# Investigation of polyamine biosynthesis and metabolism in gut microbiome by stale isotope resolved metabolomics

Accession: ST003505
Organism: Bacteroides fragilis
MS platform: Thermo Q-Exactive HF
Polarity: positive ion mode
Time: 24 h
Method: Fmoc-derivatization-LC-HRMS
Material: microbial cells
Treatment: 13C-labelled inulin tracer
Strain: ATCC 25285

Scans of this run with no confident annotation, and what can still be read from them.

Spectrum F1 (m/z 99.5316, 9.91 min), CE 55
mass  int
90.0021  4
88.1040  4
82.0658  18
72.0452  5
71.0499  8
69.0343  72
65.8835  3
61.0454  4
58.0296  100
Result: No formula scored well. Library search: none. The spectrum may be mixed.

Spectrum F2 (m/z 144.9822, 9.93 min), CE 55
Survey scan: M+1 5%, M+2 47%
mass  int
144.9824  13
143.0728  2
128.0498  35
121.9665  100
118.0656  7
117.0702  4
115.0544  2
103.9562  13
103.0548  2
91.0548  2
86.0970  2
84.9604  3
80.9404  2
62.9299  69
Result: Likely inorganic or metal-containing ion. Estimated probability 0.80.

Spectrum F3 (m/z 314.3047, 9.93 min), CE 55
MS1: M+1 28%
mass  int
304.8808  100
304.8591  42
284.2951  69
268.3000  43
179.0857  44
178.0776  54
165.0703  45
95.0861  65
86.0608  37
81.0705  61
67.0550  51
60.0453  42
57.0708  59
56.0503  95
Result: Tentative composition C19H40NO2+. A better scan would help confirm this. Estimated probability 0.87.
Candidates for C19H39NO2 [M+H]+, with the chance of each: N-(hydroxymethyl)octadecanamide, CCCCCCCCCCCCCCCCCC(=O)NCO, p=0.09; 4-pentadecyl-1,3-dioxan-5-amine, CCCCCCCCCCCCCCCC1OCOCC1N, p=0.04; none of these, p=0.87
Peak assignments: 56.0503 C3H6N+; 57.0708 C4H9+; 60.0453 C2H6NO+; 67.0550 C5H7+; 81.0705 C6H9+; 86.0608 C4H8NO+; 95.0861 C7H11+

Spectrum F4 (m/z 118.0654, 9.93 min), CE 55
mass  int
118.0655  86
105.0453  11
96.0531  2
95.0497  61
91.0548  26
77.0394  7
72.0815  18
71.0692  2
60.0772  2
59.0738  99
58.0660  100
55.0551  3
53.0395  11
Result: Ion formula C8H8N+; adduct and structure open. The spectrum may be mixed.

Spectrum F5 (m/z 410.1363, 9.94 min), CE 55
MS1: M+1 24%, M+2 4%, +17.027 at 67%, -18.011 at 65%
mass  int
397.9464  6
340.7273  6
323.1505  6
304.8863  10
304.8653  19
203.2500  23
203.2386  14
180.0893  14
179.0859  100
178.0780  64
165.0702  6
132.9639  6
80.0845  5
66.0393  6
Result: Tentatively Fmoc-phenylalanine, O=C(NC(Cc1ccccc1)C(=O)O)OCC1c2ccccc2-c2ccccc21 (C24H21NO4, [M+Na]+). Another ion of the same compound would help confirm this. Estimated probability 0.62.
Peak assignments: 165.0702 C13H9+; 178.0780 C14H10+•; 179.0859 C14H11+

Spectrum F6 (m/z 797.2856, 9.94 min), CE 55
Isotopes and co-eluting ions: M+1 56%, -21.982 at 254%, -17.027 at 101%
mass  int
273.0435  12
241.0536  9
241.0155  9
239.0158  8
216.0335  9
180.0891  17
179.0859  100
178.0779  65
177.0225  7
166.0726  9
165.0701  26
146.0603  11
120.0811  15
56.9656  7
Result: Fragments with one fitting formula: 146.0603 C9H8NO+, 120.0811 C8H10N+. No formula scored well. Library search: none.

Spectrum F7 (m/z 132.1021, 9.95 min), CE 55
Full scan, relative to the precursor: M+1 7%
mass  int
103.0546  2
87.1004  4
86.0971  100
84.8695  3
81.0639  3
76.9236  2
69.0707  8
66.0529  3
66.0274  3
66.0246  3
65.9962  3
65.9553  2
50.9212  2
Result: Tentatively Leucine, CC(C)CC(N)C(=O)O or a related isomer (C6H13NO2, [M+H]+). Likely class: Carboxylic acids and derivatives. A better scan would help confirm this. Estimated probability 0.60.
Candidates for C6H13NO2 [M+H]+, with the chance of each: Leucine, CC(C)CC(N)C(=O)O, p=0.60; Isoleucine, CCC(C)C(N)C(=O)O, p=0.04; none of these, p=0.36
Peak assignments: 69.0707 C5H9+ loss of CH5NO2; 86.0971 C5H12N+ loss of CH2O2

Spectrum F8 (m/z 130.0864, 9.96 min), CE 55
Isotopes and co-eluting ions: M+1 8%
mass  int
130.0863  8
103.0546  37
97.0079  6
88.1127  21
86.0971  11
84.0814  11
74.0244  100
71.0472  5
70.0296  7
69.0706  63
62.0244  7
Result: C6H12NO2+; most likely C6H11NO2 as [M+H]+. No structure assigned. Estimated probability 0.79.
Candidates for C6H11NO2 [M+H]+, with the chance of each: pent-1-enylcarbamic acid, CCCC=CNC(=O)O, p=0.11; none of these, p=0.89
Peak assignments: 62.0244 CH4NO2+ loss of C5H8; 69.0706 C5H9+ loss of CH3NO2; 70.0296 C3H4NO+ loss of C3H8O; 74.0244 C2H4NO2+ loss of C4H8; 84.0814 C5H10N+ loss of CH2O2; 86.0971 C5H12N+ loss of CO2; 130.0863 precursor

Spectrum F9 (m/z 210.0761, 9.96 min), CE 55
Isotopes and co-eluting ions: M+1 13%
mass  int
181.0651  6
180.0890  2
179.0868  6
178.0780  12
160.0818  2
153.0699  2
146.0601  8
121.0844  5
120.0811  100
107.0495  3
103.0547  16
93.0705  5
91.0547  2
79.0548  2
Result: [M+H]+ of C10H11NO4, probably 2-(carboxyamino)-3-phenylpropanoic acid, O=C(O)NC(Cc1ccccc1)C(=O)O. Likely class: Carboxylic acids and derivatives. Estimated probability 0.74.
Candidates for C10H11NO4 [M+H]+, with the chance of each: 2-(carboxyamino)-3-phenylpropanoic acid, O=C(O)NC(Cc1ccccc1)C(=O)O, p=0.74; none of these, p=0.26
Peak assignments: 93.0705 C7H9+ loss of C3H3NO4; 103.0547 C8H7+ loss of C2H5NO4; 120.0811 C8H10N+ phenylalanine immonium; 146.0601 C9H8NO+ loss of CH2O2 + H2O

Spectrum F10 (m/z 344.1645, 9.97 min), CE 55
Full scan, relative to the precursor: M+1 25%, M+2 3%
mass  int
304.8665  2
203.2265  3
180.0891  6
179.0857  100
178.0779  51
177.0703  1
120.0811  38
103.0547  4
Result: C23H22NO2+; most likely C23H21NO2 as [M+H]+. No structure assigned. Estimated probability 0.89.
Candidates for C23H21NO2 [M+H]+, with the chance of each: 9H-fluoren-9-ylmethyl (2S)-2-amino-3-phenylpropanoate, NC(Cc1ccccc1)C(=O)OCC1c2ccccc2-c2ccccc21, p=0.48; 2-(9H-fluoren-9-ylmethylamino)-3-phenylpropanoic acid, O=C(O)C(Cc1ccccc1)NCC1c2ccccc2-c2ccccc21, p=0.16; none of these, p=0.36
Peak assignments: 120.0811 C8H10N+; 178.0779 C14H10+•; 179.0857 C14H11+ loss of C9H11NO2

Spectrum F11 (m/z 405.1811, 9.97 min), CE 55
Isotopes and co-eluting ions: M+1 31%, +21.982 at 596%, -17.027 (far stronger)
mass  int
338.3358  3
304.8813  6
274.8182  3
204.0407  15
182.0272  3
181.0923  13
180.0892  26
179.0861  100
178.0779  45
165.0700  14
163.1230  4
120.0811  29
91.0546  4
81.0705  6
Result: Tentatively Fmoc-phenylalanine, O=C(NC(Cc1ccccc1)C(=O)O)OCC1c2ccccc2-c2ccccc21 (C24H21NO4, [M+NH4]+). Estimated probability 0.66.
Candidates for C24H21NO4 [M+NH4]+, with the chance of each: Fmoc-phenylalanine, O=C(NC(Cc1ccccc1)C(=O)O)OCC1c2ccccc2-c2ccccc21, p=0.66; none of these, p=0.34
Peak assignments: 81.0705 C6H9+; 120.0811 C8H10N+; 165.0700 C13H9+; 178.0779 C14H10+•; 179.0861 C14H11+

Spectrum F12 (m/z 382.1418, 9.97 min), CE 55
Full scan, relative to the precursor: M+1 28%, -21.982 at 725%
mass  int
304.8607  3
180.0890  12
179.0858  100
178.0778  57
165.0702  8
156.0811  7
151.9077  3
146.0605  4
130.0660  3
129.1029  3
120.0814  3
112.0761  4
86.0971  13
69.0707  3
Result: C23H21NNaO3+; most likely C23H21NO3 as [M+Na]+. No structure assigned. Another ion of the same compound would help confirm this. Estimated probability 0.90.
Peak assignments: 86.0971 C5H12N+; 112.0761 C6H10NO+; 156.0811 C11H10N+; 165.0702 C13H9+; 178.0778 C14H10+•; 179.0858 C14H11+

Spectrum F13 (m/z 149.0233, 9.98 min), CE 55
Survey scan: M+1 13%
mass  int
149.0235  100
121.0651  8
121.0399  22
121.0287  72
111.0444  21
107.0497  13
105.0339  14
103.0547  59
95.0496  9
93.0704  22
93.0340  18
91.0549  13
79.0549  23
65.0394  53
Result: Ion formula C8H5O3+; adduct and structure open.

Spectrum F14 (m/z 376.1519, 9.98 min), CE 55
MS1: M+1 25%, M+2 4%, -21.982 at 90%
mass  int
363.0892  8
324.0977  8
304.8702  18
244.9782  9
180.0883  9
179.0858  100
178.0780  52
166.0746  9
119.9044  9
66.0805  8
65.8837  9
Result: C21H23NNaO4+; most likely C21H23NO4 as [M+Na]+. No structure assigned. Another ion of the same compound would help confirm this. Estimated probability 0.80.
Peak assignments: 178.0780 C14H10+•; 179.0858 C14H11+ loss of C7H12NNaO4

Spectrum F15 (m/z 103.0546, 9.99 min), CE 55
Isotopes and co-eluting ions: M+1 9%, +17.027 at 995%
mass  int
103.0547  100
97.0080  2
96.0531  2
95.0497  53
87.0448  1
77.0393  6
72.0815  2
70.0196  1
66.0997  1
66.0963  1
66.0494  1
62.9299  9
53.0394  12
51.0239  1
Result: Ion formula C8H7+; adduct and structure open. May be an in-source fragment.

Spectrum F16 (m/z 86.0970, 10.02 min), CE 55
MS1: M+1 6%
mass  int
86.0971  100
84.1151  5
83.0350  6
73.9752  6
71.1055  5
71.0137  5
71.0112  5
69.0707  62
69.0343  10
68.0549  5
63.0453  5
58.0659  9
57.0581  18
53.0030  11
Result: Precursor loses NH3 to 69.0707, C2H4 to 58.0659. Fragments with one fitting formula: 69.0707 C5H9+, 58.0659 C3H8N+. No formula scored well. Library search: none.

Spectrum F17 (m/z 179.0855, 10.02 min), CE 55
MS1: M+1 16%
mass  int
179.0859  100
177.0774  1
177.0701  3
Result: Ion formula C14H11+; adduct and structure open.

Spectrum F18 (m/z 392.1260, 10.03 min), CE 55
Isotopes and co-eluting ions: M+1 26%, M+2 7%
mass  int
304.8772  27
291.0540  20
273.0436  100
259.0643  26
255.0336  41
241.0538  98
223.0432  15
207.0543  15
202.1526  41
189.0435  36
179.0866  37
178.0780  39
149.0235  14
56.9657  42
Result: Tentative composition C21H23KNO4+. Much of the strong signal is not assigned to this ion.

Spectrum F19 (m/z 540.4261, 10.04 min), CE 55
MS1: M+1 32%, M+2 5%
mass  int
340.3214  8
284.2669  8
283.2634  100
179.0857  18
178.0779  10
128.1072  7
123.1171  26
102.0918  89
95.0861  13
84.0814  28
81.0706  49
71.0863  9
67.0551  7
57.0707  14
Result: C31H58NO6+; most likely C31H57NO6 as [M+H]+. No structure assigned. Estimated probability 0.80.
Candidates for C31H57NO6 [M+H]+, with the chance of each: CCCCCCCCCCCCCCCC(=O)OCCN1C(C)(C)CC(OC(=O)CCC(=O)O)CC1(C)C (in silico), p=0.18; none of these, p=0.82
Peak assignments: 57.0707 C4H9+; 67.0551 C5H7+; 71.0863 C5H11+; 81.0706 C6H9+; 84.0814 C5H10N+; 95.0861 C7H11+; 102.0918 C5H12NO+; 123.1171 C9H15+; 128.1072 C7H14NO+; 179.0857 C14H11+

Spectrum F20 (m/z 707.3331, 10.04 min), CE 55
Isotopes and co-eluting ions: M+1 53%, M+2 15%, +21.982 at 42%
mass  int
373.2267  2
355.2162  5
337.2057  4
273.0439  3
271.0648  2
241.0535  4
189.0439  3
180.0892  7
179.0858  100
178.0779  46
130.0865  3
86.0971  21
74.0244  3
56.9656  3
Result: Tentative composition C42H47N2O8+. Estimated probability 0.83.
Candidates for C21H23NO4 [2M+H]+, with the chance of each: Fmoc-L-leucine, CC(C)CC(NC(=O)OCC1c2ccccc2-c2ccccc21)C(=O)O, p=0.30; FMOC-L-Isoleucine, CCC(C)C(NC(=O)OCC1c2ccccc2-c2ccccc21)C(=O)O, p=0.13; Fmoc-Nle-OH, CCCCC(NC(=O)OCC1c2ccccc2-c2ccccc21)C(=O)O, p=0.07; CC(C)(C)C(NC(=O)OCC1c2ccccc2-c2ccccc21)C(=O)O, p=0.04; CC(C)C(C)(NC(=O)OCC1c2ccccc2-c2ccccc21)C(=O)O, p=0.03; none of these, p=0.43
Peak assignments: 86.0971 C5H12N+; 178.0779 C14H10+•; 179.0858 C14H11+

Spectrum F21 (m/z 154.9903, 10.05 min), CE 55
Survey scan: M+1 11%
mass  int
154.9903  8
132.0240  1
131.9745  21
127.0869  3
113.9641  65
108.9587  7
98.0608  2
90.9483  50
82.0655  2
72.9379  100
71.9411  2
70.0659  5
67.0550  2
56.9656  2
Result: Likely inorganic or metal-containing ion. Estimated probability 0.80.

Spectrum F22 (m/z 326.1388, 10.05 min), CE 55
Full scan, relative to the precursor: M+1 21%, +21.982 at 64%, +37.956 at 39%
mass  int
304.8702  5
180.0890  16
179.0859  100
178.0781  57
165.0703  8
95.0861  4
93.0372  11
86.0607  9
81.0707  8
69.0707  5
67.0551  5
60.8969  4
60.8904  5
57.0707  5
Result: Tentative composition C19H20NO4+. Estimated probability 0.82.
Peak assignments: 57.0707 C4H9+; 67.0551 C5H7+; 69.0707 C5H9+; 81.0707 C6H9+; 86.0607 C4H8NO+; 95.0861 C7H11+; 165.0703 C13H9+ loss of C6H11NO4; 178.0781 C14H10+•; 179.0859 C14H11+ loss of C5H9NO4

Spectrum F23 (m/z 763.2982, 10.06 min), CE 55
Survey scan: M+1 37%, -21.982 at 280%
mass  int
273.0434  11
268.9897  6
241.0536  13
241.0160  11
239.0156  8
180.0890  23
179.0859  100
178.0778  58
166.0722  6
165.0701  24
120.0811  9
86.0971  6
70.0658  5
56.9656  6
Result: Fragments with one fitting formula: 120.0811 C8H10N+, 86.0971 C5H12N+. No formula scored well. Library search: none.

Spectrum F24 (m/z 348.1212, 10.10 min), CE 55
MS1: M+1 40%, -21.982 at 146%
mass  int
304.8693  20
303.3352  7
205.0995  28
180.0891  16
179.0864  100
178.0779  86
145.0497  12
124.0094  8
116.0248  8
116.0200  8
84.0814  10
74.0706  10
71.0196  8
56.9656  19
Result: C19H19NNaO4+; most likely C19H19NO4 as [M+Na]+. No structure assigned. Likely class: Fluorenes. Another ion of the same compound would help confirm this. Estimated probability 0.76.
Peak assignments: 84.0814 C5H10N+; 145.0497 C6H9O4+; 178.0779 C14H10+•; 179.0864 C14H11+ loss of C5H8NNaO4

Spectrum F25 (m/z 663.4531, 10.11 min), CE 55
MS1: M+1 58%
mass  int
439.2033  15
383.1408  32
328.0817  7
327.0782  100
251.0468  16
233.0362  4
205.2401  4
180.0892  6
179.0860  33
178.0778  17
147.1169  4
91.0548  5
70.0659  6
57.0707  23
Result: C42H64O4P+; most likely C42H63O4P as [M+H]+. No structure assigned.

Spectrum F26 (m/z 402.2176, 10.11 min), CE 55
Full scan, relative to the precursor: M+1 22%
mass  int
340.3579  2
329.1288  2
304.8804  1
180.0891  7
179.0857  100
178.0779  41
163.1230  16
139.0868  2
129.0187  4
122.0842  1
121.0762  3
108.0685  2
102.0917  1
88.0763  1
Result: Tentative composition C25H28N3O2+. Estimated probability 0.66.
Peak assignments: 163.1230 C10H15N2+; 178.0779 C14H10+•; 179.0857 C14H11+

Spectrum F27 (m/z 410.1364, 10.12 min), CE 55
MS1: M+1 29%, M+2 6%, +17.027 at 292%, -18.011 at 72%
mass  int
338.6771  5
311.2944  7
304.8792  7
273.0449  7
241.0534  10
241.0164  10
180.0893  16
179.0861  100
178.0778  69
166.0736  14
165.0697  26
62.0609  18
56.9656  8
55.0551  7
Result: Tentatively Fmoc-phenylalanine, O=C(NC(Cc1ccccc1)C(=O)O)OCC1c2ccccc2-c2ccccc21 (C24H21NO4, [M+Na]+). Another ion of the same compound would help confirm this. Estimated probability 0.62.
Peak assignments: 55.0551 C4H7+; 62.0609 C2H8NO+; 178.0778 C14H10+•; 179.0861 C14H11+

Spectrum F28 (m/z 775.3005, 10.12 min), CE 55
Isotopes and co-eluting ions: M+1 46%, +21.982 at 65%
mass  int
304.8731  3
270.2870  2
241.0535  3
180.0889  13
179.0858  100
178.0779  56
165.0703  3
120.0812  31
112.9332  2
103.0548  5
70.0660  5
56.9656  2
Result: Tentative composition C48H43N2O8+. Estimated probability 0.78.
Candidates for C24H21NO4 [2M+H]+, with the chance of each: Fmoc-phenylalanine, O=C(NC(Cc1ccccc1)C(=O)O)OCC1c2ccccc2-c2ccccc21, p=0.30; none of these, p=0.70
Peak assignments: 70.0660 C4H8N+; 103.0548 C8H7+; 120.0812 C8H10N+; 178.0779 C14H10+•; 179.0858 C14H11+

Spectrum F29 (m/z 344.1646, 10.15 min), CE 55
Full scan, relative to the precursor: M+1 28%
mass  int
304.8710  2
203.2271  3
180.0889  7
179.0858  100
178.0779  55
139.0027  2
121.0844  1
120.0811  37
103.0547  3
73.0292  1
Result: C23H22NO2+; most likely C23H21NO2 as [M+H]+. No structure assigned. Estimated probability 0.89.
Candidates for C23H21NO2 [M+H]+, with the chance of each: 9H-fluoren-9-ylmethyl (2S)-2-amino-3-phenylpropanoate, NC(Cc1ccccc1)C(=O)OCC1c2ccccc2-c2ccccc21, p=0.48; 2-(9H-fluoren-9-ylmethylamino)-3-phenylpropanoic acid, O=C(O)C(Cc1ccccc1)NCC1c2ccccc2-c2ccccc21, p=0.16; none of these, p=0.36
Peak assignments: 120.0811 C8H10N+; 178.0779 C14H10+•; 179.0858 C14H11+ loss of C9H11NO2
